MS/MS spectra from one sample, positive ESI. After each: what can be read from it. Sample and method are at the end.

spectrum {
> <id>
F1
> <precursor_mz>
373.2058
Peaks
[123.080:53] [C8H11O+]
[149.096:40] [C10H13O+]
[171.117:42] [C13H15+]
[189.128:38]
[199.111:99] [C14H15O+]
[211.111:39]
[217.122:283] [C14H17O2+]
[218.126:39]
[225.127:48] [C16H17O+]
[249.164:42] [C19H21+]
[253.122:62] [C17H17O2+]
[267.173:96] [C19H23O+]
[277.160:53] [C20H21O+ (C2H8O4 lost)]
[295.169:376]
[296.172:79]
[313.180:1000]
[314.183:241]
[355.190:58] [C22H27O4+ (H2O lost)]
}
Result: Ion C22H29O5+, likely [M+H]+ of C22H28O5; structure open. Confidence 0.72. tR 246 s.

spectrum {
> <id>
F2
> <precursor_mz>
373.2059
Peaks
[123.044:35]
[123.080:56] [C8H11O+]
[173.134:34]
[177.091:37]
[189.128:36]
[199.112:99] [C14H15O+]
[211.111:34]
[217.123:236] [C14H17O2+]
[218.126:42]
[225.127:48] [C16H17O+]
[253.122:54] [C17H17O2+]
[267.175:113] [C19H23O+]
[277.159:64] [C20H21O+ (C2H8O4 lost)]
[295.169:375]
[296.171:82]
[313.180:1000]
[314.183:235]
[355.188:79] [C22H27O4+ (H2O lost)]
}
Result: Ion C22H29O5+, likely [M+H]+ of C22H28O5; structure open. Confidence 0.72. tR 247 s.

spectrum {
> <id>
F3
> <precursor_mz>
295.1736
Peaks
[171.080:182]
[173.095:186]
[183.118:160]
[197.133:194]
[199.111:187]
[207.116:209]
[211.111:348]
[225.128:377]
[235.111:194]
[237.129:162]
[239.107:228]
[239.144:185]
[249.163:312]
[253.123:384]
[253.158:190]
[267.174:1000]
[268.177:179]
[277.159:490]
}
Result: Candidate ion formulas, none certain: C17H27O2S+, score 0.17. tR 248 s.

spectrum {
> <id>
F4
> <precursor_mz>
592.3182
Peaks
[83.049:980] [C5H7O+]
[161.096:221] [C11H13O+]
[201.128:136] [C14H17O+]
[225.127:164] [C16H17O+]
[229.159:183] [C16H21O+]
[239.142:147] [C17H19O+]
[249.163:164] [C19H21+]
[253.159:134] [C18H21O+]
[267.174:583] [C19H23O+]
[277.158:194] [C20H21O+]
[285.184:286] [C19H25O2+]
[295.169:699]
[296.171:152]
[313.179:625]
[355.190:184] [C22H27O4+]
[373.201:141] [C22H29O5+]
[515.262:1000] [C29H39O8+ (C2H7NO2 lost)]
[516.265:302]
}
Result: Best ion formula, uncertain: C31H46NO10+. This spectrum alone may not be enough to confirm it. Confidence 0.62. tR 250 s.

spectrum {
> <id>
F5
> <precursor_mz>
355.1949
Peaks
[197.096:14] [C14H13O+]
[207.118:19] [C16H15+]
[211.112:20] [C15H15O+]
[225.128:34] [C16H17O+]
[227.107:21] [C15H15O2+]
[239.109:16] [C16H15O2+]
[239.179:17] [C18H23+]
[249.162:23] [C19H21+]
[253.122:25] [C17H17O2+]
[267.175:92] [C19H23O+ (C3H4O3 lost)]
[268.178:14]
[277.159:45] [C20H21O+ (C2H6O3 lost)]
[295.168:170]
[296.170:41]
[297.184:24] [C20H25O2+ (C2H2O2 lost)]
[313.180:71]
[314.184:19]
[355.190:1000] [C22H27O4+ precursor]
}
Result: Best ion formula, uncertain: C22H27O4+. Confidence 0.79. tR 250 s.

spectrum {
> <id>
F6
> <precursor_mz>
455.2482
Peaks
[83.048:347] [C5H7O+]
[237.128:140] [C17H17O+]
[249.166:254] [C19H21+]
[251.143:306] [C18H19O+]
[251.178:234] [C19H23+]
[253.123:143] [C17H17O2+]
[267.174:1000] [C19H23O+]
[268.178:202]
[269.189:157] [C19H25O+]
[277.157:270] [C20H21O+]
[279.173:321] [C20H23O+]
[295.169:992]
[296.172:215]
[297.185:408] [C20H25O2+]
[313.180:324]
[327.200:165]
[355.188:135] [C22H27O4+]
[395.217:327] [C25H31O4+ (C2H4O2 lost)]
}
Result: Best ion formula, uncertain: C27H35O6+. A better scan would help confirm this. Confidence 0.52. tR 250 s.

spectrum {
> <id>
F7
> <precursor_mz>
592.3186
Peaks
[83.049:991] [C5H7O+]
[161.096:229] [C11H13O+]
[187.112:144] [C13H15O+]
[225.128:178] [C16H17O+]
[229.158:193] [C16H21O+]
[239.144:181] [C17H19O+]
[249.164:170] [C19H21+]
[267.174:641] [C19H23O+]
[268.178:145]
[277.158:203] [C20H21O+]
[285.185:337] [C19H25O2+]
[295.169:779]
[296.172:158]
[313.180:647]
[355.190:207] [C22H27O4+]
[373.200:151] [C22H29O5+]
[515.263:1000] [C29H39O8+ (C2H7NO2 lost)]
[516.265:339]
}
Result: Best ion formula, uncertain: C31H46NO10+. A better scan would help confirm this. Confidence 0.67. tR 251 s.

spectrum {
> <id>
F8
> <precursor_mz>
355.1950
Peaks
[123.079:17] [C8H11O+]
[157.102:13] [C12H13+]
[159.081:14] [C11H11O+]
[199.112:20] [C14H15O+]
[211.112:27] [C15H15O+]
[225.127:29] [C16H17O+]
[227.109:21] [C15H15O2+]
[239.106:14] [C16H15O2+]
[249.165:25] [C19H21+]
[253.120:18] [C17H17O2+]
[267.174:95] [C19H23O+ (C3H4O3 lost)]
[268.177:17]
[277.159:36] [C20H21O+ (C2H6O3 lost)]
[295.168:167]
[296.172:40]
[297.185:21] [C20H25O2+ (C2H2O2 lost)]
[313.179:59]
[355.190:1000] [C22H27O4+ precursor]
}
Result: Best ion formula, uncertain: C22H27O4+. Confidence 0.79. tR 251 s.

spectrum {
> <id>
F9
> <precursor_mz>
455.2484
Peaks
[83.048:306] [C5H7O+]
[225.127:138] [C16H17O+]
[251.143:331] [C18H19O+]
[251.179:321] [C19H23+]
[253.121:211] [C17H17O2+]
[253.158:147] [C18H21O+]
[267.174:929] [C19H23O+]
[268.176:276]
[269.189:136] [C19H25O+]
[277.156:331] [C20H21O+]
[279.172:512] [C20H23O+]
[295.169:1000]
[296.172:150]
[297.183:607] [C20H25O2+]
[313.177:363]
[327.195:205] [C21H27O3+]
[355.189:149] [C22H27O4+]
[395.222:211] [C25H31O4+ (C2H4O2 lost)]
}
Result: Best ion formula, uncertain: C27H35O6+. A better scan would help confirm this. Confidence 0.59. tR 252 s.

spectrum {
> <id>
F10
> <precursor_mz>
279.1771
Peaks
[149.024:1000]
[157.102:84] [C12H13+]
[173.098:80] [C12H13O+]
[181.103:84] [C14H13+ (C6H10O lost)]
[185.097:111] [C13H13O+ (C7H10 lost)]
[194.109:99]
[195.117:79] [C15H15+ (C5H8O lost)]
[209.133:344] [C16H17+ (C4H6O lost)]
[210.138:74]
[211.112:62] [C15H15O+ (C5H8 lost)]
[223.112:143] [C16H15O+ (C4H8 lost)]
[233.133:183] [C18H17+ (C2H6O lost)]
[237.128:577] [C17H17O+ (C3H6 lost)]
[237.162:65] [C18H21+ (C2H2O lost)]
[238.128:73]
[251.178:409] [C19H23+ (CO lost)]
[252.184:65]
[279.175:721] [C20H23O+ precursor]
}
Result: Best ion formula, uncertain: C20H23O+. Confidence 0.59. tR 254 s.

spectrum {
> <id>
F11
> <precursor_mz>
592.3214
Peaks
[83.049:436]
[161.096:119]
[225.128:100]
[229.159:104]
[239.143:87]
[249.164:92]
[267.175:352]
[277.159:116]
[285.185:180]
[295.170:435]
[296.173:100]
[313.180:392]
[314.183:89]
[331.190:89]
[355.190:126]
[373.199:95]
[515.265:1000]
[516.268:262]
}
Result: Candidate ion formulas, none certain: C28H51NO10P+, score 0.10. tR 255 s.

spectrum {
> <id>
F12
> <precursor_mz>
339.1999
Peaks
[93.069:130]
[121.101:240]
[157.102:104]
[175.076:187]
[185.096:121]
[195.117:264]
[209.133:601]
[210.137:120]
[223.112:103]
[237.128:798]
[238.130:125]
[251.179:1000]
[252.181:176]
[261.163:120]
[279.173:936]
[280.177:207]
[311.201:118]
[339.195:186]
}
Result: Reads as calcium adduct ion (CaC15H36O3Cl+). Confidence 0.52. tR 258 s.

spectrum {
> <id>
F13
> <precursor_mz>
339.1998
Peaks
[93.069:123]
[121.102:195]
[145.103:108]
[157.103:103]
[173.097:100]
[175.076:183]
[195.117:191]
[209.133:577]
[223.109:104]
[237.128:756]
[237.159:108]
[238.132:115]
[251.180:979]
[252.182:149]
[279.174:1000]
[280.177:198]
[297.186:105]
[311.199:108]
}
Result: Reads as calcium adduct ion (CaC15H36O3Cl+). Confidence 0.52. tR 259 s.

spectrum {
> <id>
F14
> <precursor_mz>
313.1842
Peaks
[121.065:42] [C8H9O+]
[123.080:63] [C8H11O+]
[163.111:50] [C11H15O+]
[171.081:59] [C12H11O+]
[191.109:40]
[197.132:40] [C15H17+]
[207.116:54] [C16H15+]
[209.132:34] [C16H17+]
[211.113:44] [C15H15O+]
[225.128:66] [C16H17O+ (C4H8O2 lost)]
[249.164:30] [C19H21+ (CH2O2 + H2O lost)]
[253.123:47] [C17H17O2+ (C3H8O lost)]
[267.174:118] [C19H23O+ (CH2O2 lost)]
[277.158:62] [C20H21O+ (2 H2O lost)]
[285.183:37] [C19H25O2+ (CO lost)]
[295.169:188]
[296.175:41]
[313.180:1000]
}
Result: Best ion formula, uncertain: C20H25O3+. Confidence 0.76. tR 262 s.

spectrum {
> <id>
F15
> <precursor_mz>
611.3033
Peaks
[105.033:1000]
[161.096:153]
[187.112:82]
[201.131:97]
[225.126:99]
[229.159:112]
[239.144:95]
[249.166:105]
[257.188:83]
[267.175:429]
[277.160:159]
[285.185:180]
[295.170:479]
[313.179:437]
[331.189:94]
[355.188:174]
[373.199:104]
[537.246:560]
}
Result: Candidate ion formulas, none certain: C38H43O7+, score 0.17; C31H47O12+, score 0.14. tR 263 s.

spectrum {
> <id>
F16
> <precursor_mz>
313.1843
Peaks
[121.065:55] [C8H9O+]
[123.081:48] [C8H11O+]
[145.101:38] [C11H13+]
[163.112:61] [C11H15O+]
[171.081:63] [C12H11O+]
[191.107:45] [C12H15O2+]
[197.132:45] [C15H17+]
[207.116:53] [C16H15+]
[211.111:53] [C15H15O+]
[225.127:87] [C16H17O+ (C4H8O2 lost)]
[249.162:42] [C19H21+ (CH2O2 + H2O lost)]
[253.123:37] [C17H17O2+ (C3H8O lost)]
[267.175:109] [C19H23O+ (CH2O2 lost)]
[277.157:44] [C20H21O+ (2 H2O lost)]
[285.185:47] [C19H25O2+ (CO lost)]
[295.169:198]
[296.173:44]
[313.180:1000]
}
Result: Best ion formula, uncertain: C20H25O3+. Confidence 0.74. tR 263 s.

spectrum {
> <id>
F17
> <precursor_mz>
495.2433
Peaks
[105.033:158] [C7H5O+]
[207.114:58] [C16H15+]
[223.112:44] [C16H15O+]
[249.163:62] [C19H21+]
[251.142:144] [C18H19O+]
[251.178:64] [C19H23+]
[255.137:40] [C17H19O2+]
[267.172:140] [C19H23O+]
[277.160:92] [C20H21O+]
[279.173:112] [C20H23O+]
[285.182:45] [C19H25O2+]
[295.168:425]
[296.174:113]
[297.183:106] [C20H25O2+]
[313.179:1000]
[314.184:390]
[315.189:88]
[493.223:51]
}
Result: Best ion formula, uncertain: C29H35O7+. A better scan would help confirm this. Confidence 0.88. tR 264 s.

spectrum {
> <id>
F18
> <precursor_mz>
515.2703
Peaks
[83.049:1000] [C5H7O+]
[161.096:216] [C11H13O+]
[187.113:186] [C13H15O+]
[225.128:157] [C16H17O+]
[225.162:133] [C17H21+]
[229.158:182] [C16H21O+]
[239.142:198] [C17H19O+]
[249.163:159] [C19H21+]
[267.174:560] [C19H23O+]
[268.178:122]
[277.157:173] [C20H21O+]
[285.185:362] [C19H25O2+]
[295.169:821]
[296.170:196]
[313.179:771]
[314.183:412]
[355.187:141] [C22H27O4+]
[373.200:147] [C22H29O5+]
}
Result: Best ion formula, uncertain: C29H39O8+. A better scan would help confirm this. Confidence 0.74. tR 269 s.

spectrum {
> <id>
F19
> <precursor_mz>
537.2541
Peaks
[105.033:1000] [C7H5O+]
[106.036:93]
[131.047:90]
[161.093:79]
[177.086:85]
[189.087:100]
[197.133:97] [C15H17+]
[201.131:106]
[225.127:117] [C16H17O+]
[235.146:113] [C18H19+]
[239.145:178] [C17H19O+]
[255.138:91] [C17H19O2+]
[267.173:341] [C19H23O+]
[285.183:80] [C19H25O2+]
[295.169:362]
[296.173:94]
[313.182:830]
[314.182:151]
}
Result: The ion is C31H37O8+. A better scan would help confirm this. Confidence 0.94. tR 270 s.

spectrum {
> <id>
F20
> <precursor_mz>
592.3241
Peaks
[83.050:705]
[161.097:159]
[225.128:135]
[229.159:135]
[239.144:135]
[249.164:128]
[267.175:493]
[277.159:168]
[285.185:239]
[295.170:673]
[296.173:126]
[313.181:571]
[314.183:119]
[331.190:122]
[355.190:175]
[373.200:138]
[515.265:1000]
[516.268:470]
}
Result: Candidate ion formulas, none certain: C28H51NO10P+, score 0.19; C35H46NO7+, score 0.10. tR 271 s.

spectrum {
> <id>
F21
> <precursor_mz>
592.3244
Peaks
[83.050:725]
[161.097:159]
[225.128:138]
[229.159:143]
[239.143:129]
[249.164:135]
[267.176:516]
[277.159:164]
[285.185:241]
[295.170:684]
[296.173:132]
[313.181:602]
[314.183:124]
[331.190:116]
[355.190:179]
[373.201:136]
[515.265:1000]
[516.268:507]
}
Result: Candidate ion formulas, none certain: C28H51NO10P+, score 0.18; C35H46NO7+, score 0.08. tR 272 s.

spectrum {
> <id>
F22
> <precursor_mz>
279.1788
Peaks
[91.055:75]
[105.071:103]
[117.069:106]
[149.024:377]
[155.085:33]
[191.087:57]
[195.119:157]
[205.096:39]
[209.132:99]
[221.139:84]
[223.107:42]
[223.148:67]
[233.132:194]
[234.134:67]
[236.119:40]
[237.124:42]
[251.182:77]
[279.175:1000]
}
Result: Losses from the precursor: CO to 251.182. tR 274 s.

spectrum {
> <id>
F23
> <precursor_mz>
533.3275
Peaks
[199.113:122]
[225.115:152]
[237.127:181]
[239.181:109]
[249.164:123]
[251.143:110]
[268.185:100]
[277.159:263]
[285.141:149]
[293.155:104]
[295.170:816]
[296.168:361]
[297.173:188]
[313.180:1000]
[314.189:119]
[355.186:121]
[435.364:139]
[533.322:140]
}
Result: Candidate ion formulas, none certain: C26H49N2O7S+, score 0.12. tR 277 s.

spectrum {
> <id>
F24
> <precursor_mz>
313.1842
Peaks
[123.081:51] [C8H11O+]
[145.103:34]
[163.112:46] [C11H15O+]
[171.081:60] [C12H11O+]
[173.095:34] [C12H13O+]
[191.107:53] [C12H15O2+]
[197.134:36] [C15H17+]
[207.117:71] [C16H15+]
[211.114:70] [C15H15O+]
[213.128:39] [C15H17O+]
[225.129:77] [C16H17O+ (C4H8O2 lost)]
[253.122:48] [C17H17O2+ (C3H8O lost)]
[267.174:102] [C19H23O+ (CH2O2 lost)]
[277.159:50] [C20H21O+ (2 H2O lost)]
[285.186:36] [C19H25O2+ (CO lost)]
[295.168:218]
[296.172:39]
[313.180:1000]
}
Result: Best ion formula, uncertain: C20H25O3+. Confidence 0.74. tR 281 s.

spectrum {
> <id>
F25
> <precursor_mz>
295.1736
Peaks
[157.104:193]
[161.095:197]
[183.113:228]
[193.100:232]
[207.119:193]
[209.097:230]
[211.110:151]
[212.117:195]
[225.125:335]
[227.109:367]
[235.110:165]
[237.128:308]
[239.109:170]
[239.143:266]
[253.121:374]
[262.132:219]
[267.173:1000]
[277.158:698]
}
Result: Losses from the precursor: C4H8 to 239.109, C5H8 to 227.109. tR 282 s.

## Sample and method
Source: Euphorbia abdelkuri
Instrument: Maxis II q-TOF
Preparation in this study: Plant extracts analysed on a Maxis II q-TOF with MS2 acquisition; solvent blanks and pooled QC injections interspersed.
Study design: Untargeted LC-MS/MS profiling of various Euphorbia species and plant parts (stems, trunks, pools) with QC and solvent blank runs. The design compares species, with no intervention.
Dataset: Various plant parts
